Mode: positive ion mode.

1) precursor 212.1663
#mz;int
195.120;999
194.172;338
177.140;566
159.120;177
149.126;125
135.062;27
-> Tentative composition C12H22NO2+. Much of the strong signal is not assigned to this ion. Retention time: 1149 s.

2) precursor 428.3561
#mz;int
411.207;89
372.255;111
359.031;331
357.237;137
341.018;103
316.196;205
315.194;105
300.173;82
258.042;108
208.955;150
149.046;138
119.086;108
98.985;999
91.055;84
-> Low-mass fragments fit 149.046 C5H9O5+, 119.086 C9H11+, 91.055 C7H7+. No confident formula. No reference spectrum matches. Retention time: 1163 s.

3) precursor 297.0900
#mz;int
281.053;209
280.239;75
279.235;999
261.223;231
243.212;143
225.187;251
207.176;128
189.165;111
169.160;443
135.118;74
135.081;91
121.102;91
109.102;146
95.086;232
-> Low-mass fragments fit 135.118 C10H15+, 135.081 C9H11O+, 121.102 C9H13+, 109.102 C8H13+, 95.086 C7H11+. No confident formula. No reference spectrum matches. Retention time: 1174 s.

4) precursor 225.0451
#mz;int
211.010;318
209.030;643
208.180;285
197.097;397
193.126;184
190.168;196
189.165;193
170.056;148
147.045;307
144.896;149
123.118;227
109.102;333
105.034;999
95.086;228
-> No confident formula. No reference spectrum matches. Retention time: 1181 s.

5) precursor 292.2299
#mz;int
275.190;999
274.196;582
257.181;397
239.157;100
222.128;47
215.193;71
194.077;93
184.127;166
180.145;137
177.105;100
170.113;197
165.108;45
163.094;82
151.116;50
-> Tentative composition C18H30NO2+. Much of the strong signal is not assigned to this ion. Retention time: 1211 s.

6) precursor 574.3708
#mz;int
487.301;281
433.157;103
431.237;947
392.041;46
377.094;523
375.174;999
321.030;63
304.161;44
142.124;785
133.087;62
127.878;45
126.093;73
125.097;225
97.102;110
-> Low-mass fragments fit 142.124 C8H16NO+, 133.087 C6H13O3+, 126.093 C7H12NO+, 125.097 C8H13O+, 97.102 C7H13+. Candidate ion formulas, none certain: C33H53NO5P+ (65% of fragment height). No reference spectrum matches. Retention time: 1213 s.

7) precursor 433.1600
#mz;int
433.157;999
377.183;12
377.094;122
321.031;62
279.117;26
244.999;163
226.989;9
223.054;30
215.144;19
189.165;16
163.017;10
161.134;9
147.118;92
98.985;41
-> Low-mass fragments fit 161.134 C12H17+, 147.118 C11H15+. No confident formula. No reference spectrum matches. Retention time: 1222 s.

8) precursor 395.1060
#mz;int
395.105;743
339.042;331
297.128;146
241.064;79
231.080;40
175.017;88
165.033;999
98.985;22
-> Precursor loses C4H8 to 339.042, H3PO4 to 297.128. Candidate ion formulas, none certain: C15H25O8P2+ (94% of fragment height). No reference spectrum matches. Retention time: 1234 s.

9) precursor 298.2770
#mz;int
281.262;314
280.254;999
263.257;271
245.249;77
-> Composition C18H36NO2+; not identified further. Much of the strong signal is not assigned to this ion. Retention time: 1244 s.

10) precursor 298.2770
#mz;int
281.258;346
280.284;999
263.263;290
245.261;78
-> Composition C18H36NO2+; not identified further. A better scan would help confirm this. Much of the strong signal is not assigned to this ion. Retention time: 1245 s.

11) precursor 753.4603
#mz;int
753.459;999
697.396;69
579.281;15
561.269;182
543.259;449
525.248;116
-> Precursor loses C4H8 to 697.396. Candidate ion formulas, none certain: C39H65N2O12+ (94% of fragment height). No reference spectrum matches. Retention time: 1273 s.

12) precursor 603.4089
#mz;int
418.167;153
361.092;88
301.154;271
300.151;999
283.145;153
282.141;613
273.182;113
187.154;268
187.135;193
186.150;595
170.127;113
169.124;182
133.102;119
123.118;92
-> Low-mass fragments fit 169.124 C10H17O2+, 133.102 C10H13+, 123.118 C9H15+. No confident formula. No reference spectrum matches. Retention time: 1278 s.

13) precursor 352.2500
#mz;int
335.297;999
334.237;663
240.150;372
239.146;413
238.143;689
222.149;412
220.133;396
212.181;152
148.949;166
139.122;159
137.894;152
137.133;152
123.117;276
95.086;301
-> Low-mass fragments fit 123.117 C9H15+, 95.086 C7H11+. No confident formula. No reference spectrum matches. Retention time: 1284 s.

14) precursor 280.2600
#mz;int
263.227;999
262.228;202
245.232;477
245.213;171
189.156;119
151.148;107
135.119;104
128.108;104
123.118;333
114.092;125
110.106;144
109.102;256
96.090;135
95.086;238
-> No confident formula. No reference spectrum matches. Retention time: 1326 s.

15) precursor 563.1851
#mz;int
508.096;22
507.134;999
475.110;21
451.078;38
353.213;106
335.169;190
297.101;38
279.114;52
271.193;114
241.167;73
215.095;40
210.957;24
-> Candidate ion formulas, none certain: C25H31N4O9S+ (84% of fragment height). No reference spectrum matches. Retention time: 1329 s.

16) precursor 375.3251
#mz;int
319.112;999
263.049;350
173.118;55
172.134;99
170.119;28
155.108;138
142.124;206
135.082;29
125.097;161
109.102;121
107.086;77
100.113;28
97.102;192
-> Low-mass fragments fit 155.108 C9H15O2+, 142.124 C8H16NO+, 125.097 C8H13O+, 109.102 C8H13+, 107.086 C8H11+, 97.102 C7H13+. No confident formula. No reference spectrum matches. Retention time: 1335 s.

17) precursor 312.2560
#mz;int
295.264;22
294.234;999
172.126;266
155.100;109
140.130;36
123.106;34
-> Composition C18H34NO3+; not identified further. A better scan would help confirm this. Much of the strong signal is not assigned to this ion. Retention time: 1340 s.

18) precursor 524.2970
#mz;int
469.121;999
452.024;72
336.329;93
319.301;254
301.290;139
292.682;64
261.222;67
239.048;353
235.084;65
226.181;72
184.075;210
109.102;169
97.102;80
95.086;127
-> Low-mass fragments fit 109.102 C8H13+, 97.102 C7H13+, 95.086 C7H11+. No confident formula. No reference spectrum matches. Retention time: 1355 s.

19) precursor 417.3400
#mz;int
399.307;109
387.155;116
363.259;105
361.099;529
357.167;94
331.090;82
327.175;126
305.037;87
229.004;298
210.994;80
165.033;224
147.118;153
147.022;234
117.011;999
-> Low-mass fragments fit 147.118 C11H15+. No confident formula. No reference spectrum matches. Retention time: 1366 s.

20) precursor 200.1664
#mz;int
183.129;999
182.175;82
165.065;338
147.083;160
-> Tentative composition C11H22NO2+. Much of the strong signal is not assigned to this ion. Retention time: 1386 s.

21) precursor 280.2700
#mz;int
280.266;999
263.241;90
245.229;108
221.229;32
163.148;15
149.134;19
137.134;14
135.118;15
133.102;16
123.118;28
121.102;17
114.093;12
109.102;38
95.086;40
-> No confident formula. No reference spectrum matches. Retention time: 1391 s.

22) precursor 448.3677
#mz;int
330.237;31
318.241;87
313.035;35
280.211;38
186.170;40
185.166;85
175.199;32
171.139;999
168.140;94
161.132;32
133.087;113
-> Candidate ion formulas, none certain: C24H50NO6+ (58% of fragment height). Under C24H50NO6+: peaks explained: 171.139 C10H19O2+, 168.140 C10H18NO+. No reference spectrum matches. Retention time: 1410 s.

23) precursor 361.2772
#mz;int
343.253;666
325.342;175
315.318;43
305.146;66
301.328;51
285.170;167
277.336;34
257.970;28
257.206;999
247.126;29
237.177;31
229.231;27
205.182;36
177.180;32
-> Composition C23H37O3+; not identified further. A better scan would help confirm this. Much of the strong signal is not assigned to this ion. Retention time: 1412 s.

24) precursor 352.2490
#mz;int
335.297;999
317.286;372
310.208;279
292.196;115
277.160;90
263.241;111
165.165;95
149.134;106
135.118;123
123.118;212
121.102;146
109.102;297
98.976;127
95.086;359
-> Low-mass fragments fit 165.165 C12H21+, 149.134 C11H17+, 135.118 C10H15+, 123.118 C9H15+, 121.102 C9H13+, 109.102 C8H13+, 95.086 C7H11+. No confident formula. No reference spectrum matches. Retention time: 1421 s.

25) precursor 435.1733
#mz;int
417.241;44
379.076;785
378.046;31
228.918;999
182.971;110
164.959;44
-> Composition C19H33O7P2+; not identified further. A better scan would help confirm this. Much of the strong signal is not assigned to this ion. Retention time: 1432 s.

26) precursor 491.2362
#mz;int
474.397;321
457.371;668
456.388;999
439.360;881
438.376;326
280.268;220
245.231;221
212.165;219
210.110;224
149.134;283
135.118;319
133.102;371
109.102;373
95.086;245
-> Low-mass fragments fit 149.134 C11H17+, 135.118 C10H15+, 133.102 C10H13+, 109.102 C8H13+, 95.086 C7H11+. No confident formula. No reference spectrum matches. Retention time: 1435 s.

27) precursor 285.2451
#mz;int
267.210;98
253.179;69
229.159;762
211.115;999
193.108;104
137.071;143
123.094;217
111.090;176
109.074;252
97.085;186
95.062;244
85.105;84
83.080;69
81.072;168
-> Composition C17H33O3+; not identified further. A better scan would help confirm this. Much of the strong signal is not assigned to this ion. Retention time: 1446 s.

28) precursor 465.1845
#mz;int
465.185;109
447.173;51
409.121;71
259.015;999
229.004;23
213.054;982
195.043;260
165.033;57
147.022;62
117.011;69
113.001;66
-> Candidate ion formulas, none certain: C20H35O8P2+ (100% of fragment height). The first would be C20H34O8P2 as [M+H]+. Under C20H35O8P2+: fragment formulas: 447.173 C20H33O7P2+, 409.121 C16H27O8P2+, 259.015 C6H13O7P2+, 195.043 C6H12O5P+, 165.033 C5H10O4P+, 147.022 C5H8O3P+, 113.001 CH6O4P+. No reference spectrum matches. Retention time: 1478 s.

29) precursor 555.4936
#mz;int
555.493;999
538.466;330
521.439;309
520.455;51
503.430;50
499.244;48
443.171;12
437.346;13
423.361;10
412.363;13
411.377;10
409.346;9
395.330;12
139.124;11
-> Tentative composition C36H63N2O2+. A better scan would help confirm this. Retention time: 1482 s.

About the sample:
Sample origin: Mus musculus
MS platform: LTQ Orbitrap Velos
Study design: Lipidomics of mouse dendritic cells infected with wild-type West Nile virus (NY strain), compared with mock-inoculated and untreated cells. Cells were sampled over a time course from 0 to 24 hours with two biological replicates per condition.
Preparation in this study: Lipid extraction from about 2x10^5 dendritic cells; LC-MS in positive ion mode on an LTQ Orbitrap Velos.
Sample: time: 24 h; material: dendritic cells; method: lipidomics, positive mode, LTQ Orbitrap Velos; treatment: West Nile virus wild type (WNV-NY)
Study: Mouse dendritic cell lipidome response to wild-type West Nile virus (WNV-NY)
Tags: omics, proteomics, West Nile virus
